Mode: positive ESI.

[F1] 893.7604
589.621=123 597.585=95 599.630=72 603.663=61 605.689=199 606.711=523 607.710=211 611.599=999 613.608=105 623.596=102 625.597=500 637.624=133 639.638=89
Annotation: Likely formula C56H102O6 ([M+Na]+, ion C56H102NaO6+). This scan alone may not settle the call. Elutes at 1685 s.
Annotated peaks: m/z 597.585 C38H77O4+; m/z 611.599 C39H79O4+; m/z 625.597 C43H77O2+

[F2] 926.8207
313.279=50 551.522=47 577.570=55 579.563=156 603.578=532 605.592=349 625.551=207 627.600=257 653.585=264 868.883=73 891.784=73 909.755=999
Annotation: Composition C59H108NO6+; not identified further. Elutes at 1686 s.

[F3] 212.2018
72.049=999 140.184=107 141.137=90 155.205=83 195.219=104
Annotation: Ion formula probably C13H26NO+. Much of the strong signal is not assigned to this ion. Elutes at 1687 s.

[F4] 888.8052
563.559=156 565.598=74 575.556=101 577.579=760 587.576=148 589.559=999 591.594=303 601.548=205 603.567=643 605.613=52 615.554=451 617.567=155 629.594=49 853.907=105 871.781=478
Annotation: Ion formula probably C56H106NO6+. Elutes at 1689 s.

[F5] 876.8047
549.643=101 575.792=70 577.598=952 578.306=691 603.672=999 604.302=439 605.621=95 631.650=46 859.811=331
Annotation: Ion formula probably C55H106NO6+. Elutes at 1690 s.

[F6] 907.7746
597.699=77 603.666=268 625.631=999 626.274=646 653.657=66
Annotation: Likely formula C57H104O6 ([M+Na]+, ion C57H104NaO6+). This scan alone may not settle the call. Elutes at 1691 s.

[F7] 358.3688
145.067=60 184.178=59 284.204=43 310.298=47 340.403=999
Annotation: Ion formula probably C22H48NO2+. Elutes at 1697 s.

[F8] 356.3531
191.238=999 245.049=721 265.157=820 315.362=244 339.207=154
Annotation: Composition C22H46NO2+; not identified further. Elutes at 1699 s.

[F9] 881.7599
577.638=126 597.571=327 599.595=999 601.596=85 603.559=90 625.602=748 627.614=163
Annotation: Composition C55H102NaO6+; not identified further. This scan alone may not settle the call. Elutes at 1701 s.

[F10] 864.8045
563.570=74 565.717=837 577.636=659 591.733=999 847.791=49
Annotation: Ion formula probably C54H106NO6+. Elutes at 1702 s.

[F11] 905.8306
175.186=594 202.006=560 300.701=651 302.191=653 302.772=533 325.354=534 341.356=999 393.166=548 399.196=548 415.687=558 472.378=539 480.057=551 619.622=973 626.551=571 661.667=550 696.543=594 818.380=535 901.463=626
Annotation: Ion formula probably C56H109N2O6+. This ion alone may not settle the call. Elutes at 1703 s.

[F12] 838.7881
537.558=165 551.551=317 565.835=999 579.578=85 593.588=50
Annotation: Ion formula probably C52H104NO6+. Much of the strong signal is not assigned to this ion. Elutes at 1704 s.

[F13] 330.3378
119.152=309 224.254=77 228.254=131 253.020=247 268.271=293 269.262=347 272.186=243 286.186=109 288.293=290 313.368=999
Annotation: Ion formula probably C20H44NO2+. Much of the strong signal is not assigned to this ion. Elutes at 1706 s.

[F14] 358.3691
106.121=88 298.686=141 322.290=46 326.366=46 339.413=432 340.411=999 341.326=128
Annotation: Ion formula probably C22H48NO2+. Much of the strong signal is not assigned to this ion. Elutes at 1706 s.

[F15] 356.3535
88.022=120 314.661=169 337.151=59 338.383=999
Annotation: Composition C22H46NO2+; not identified further. Much of the strong signal is not assigned to this ion. Elutes at 1707 s.

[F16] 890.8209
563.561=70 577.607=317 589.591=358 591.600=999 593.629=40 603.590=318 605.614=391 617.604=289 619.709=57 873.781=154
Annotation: Ion formula probably C56H108NO6+. Elutes at 1712 s.

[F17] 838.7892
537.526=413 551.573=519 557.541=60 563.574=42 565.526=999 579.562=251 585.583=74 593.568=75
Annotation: Composition C52H104NO6+; not identified further. Elutes at 1713 s.

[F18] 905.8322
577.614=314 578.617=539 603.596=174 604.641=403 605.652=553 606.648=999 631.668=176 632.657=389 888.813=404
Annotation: Ion formula probably C56H109N2O6+. This ion alone may not settle the call. Elutes at 1715 s.

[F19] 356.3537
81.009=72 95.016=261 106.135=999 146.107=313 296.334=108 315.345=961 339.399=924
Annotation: Composition C22H46NO2+; not identified further. Much of the strong signal is not assigned to this ion. Elutes at 1716 s.

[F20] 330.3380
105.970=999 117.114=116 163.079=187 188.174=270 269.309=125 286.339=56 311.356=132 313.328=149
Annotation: Ion formula probably C20H44NO2+. Much of the strong signal is not assigned to this ion. Elutes at 1716 s.

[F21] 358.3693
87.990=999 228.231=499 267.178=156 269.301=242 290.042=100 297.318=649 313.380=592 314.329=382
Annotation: Ion formula probably C22H48NO2+. Much of the strong signal is not assigned to this ion. Elutes at 1716 s.

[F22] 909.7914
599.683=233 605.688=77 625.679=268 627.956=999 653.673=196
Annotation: Composition C57H106NaO6+; not identified further. This scan alone may not settle the call. Elutes at 1718 s.

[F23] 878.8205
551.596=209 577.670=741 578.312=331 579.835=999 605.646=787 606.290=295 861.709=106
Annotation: Ion formula probably C55H108NO6+. Elutes at 1718 s.

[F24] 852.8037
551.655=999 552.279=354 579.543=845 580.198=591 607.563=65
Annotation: Ion formula probably C53H106NO6+. Elutes at 1721 s.

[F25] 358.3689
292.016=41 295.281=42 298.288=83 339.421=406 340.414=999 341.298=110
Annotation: Ion formula probably C22H48NO2+. Much of the strong signal is not assigned to this ion. Elutes at 1725 s.

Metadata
Source: Homo sapiens
Acquired on: LTQ Orbitrap Velos
Preparation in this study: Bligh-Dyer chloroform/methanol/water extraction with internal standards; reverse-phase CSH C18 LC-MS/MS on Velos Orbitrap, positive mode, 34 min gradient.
Run details: treatment: viral protein NSP13 plasmid; strain: HEK293T; time: 48 h; material: cells
Project: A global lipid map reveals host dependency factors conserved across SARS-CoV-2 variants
